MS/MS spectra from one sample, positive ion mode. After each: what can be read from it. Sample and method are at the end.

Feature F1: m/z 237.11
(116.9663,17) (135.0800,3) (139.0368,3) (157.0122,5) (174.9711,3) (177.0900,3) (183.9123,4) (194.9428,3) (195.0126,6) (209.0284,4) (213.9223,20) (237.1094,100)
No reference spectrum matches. No formula scored well. Fragments with one fitting formula: 135.0800 C9H11O+. RT = 1.6 min

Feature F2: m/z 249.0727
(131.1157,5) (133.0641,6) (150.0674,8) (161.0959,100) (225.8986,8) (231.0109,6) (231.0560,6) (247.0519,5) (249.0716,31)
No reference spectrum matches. No formula scored well. RT = 1.6 min

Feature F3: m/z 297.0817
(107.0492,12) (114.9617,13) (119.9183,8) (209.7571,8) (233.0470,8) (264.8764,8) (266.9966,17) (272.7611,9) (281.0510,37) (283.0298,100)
Likely metal adduct ion. Estimated probability 0.63. RT = 1.6 min

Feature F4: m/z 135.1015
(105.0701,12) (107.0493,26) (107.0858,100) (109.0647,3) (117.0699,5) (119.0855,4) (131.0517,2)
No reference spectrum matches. No formula scored well. RT = 1.6 min

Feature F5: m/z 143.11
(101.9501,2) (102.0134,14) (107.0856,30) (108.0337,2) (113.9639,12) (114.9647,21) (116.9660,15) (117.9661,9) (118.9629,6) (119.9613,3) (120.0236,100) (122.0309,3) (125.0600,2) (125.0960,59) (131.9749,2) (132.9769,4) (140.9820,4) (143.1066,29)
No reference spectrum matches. No formula scored well. RT = 1.6 min

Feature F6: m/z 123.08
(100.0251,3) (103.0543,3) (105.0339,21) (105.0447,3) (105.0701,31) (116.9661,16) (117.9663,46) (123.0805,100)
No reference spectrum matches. No formula scored well. Fragments with one fitting formula: 105.0701 C8H9+. RT = 1.6 min

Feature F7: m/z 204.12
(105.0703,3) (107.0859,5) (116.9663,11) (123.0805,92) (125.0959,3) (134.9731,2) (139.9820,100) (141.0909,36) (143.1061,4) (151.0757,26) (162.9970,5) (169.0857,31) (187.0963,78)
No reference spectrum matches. No formula scored well. RT = 1.7 min

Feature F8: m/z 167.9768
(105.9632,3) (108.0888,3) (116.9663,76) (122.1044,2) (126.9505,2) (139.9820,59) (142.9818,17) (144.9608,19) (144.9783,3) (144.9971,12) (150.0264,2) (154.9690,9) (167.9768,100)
Likely inorganic or metal-containing ion. Estimated probability 0.80. RT = 1.7 min

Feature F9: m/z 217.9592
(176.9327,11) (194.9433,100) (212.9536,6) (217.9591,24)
Likely inorganic or metal-containing ion. Estimated probability 0.80. RT = 1.7 min

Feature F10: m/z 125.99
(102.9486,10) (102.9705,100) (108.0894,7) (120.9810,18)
Likely inorganic or metal-containing ion. Estimated probability 0.80. RT = 1.7 min

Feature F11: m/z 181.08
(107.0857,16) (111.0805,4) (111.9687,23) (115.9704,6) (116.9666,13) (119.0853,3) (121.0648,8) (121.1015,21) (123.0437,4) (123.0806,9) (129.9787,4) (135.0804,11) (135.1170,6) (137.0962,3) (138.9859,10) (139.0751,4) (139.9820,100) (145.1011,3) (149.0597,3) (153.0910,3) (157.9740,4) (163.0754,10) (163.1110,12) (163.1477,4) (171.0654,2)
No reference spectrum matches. No formula scored well. Fragments with one fitting formula: 107.0857 C8H11+. RT = 1.7 min

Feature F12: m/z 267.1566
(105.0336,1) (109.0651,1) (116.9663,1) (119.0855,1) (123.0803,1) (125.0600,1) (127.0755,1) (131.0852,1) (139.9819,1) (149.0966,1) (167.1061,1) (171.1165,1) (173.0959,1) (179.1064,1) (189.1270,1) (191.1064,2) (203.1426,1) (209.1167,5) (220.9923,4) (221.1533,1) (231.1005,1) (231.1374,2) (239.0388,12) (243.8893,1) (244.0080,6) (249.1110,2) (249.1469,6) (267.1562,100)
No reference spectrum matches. No formula scored well. Fragments with one fitting formula: 127.0755 C7H11O2+. RT = 1.8 min

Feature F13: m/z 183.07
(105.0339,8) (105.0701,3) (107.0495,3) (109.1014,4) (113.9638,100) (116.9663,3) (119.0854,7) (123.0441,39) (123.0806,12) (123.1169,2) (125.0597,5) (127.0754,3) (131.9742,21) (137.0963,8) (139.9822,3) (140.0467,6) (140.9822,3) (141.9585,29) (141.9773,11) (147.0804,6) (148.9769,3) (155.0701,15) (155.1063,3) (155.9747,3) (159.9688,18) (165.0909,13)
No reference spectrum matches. No formula scored well. Fragments with one fitting formula: 137.0963 C9H13O+, 123.0806 C8H11O+, 119.0854 C9H11+. RT = 1.8 min

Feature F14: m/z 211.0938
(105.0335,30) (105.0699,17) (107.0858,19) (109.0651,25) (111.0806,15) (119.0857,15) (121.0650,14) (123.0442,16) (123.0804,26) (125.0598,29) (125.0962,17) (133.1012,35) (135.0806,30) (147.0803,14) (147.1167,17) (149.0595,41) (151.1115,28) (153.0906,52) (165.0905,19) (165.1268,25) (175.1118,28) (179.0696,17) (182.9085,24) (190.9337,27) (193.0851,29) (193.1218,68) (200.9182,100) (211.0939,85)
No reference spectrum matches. No formula scored well. Fragments with one fitting formula: 125.0962 C8H13O+, 111.0806 C7H11O+. RT = 1.8 min

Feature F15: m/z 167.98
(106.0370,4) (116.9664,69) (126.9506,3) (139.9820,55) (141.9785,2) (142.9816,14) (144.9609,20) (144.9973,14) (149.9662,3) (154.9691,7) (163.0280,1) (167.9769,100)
Likely inorganic or metal-containing ion. Estimated probability 0.80. RT = 1.8 min

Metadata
The study covers: Homo sapiens, Felis catus
MS platform: qExactive
Study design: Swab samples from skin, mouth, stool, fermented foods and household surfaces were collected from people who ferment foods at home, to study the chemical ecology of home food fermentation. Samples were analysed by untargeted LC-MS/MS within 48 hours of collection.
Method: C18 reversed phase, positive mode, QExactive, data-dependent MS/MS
Extract: 70% methanol swab extract
Title: Fermentation Festival Samples GNPS
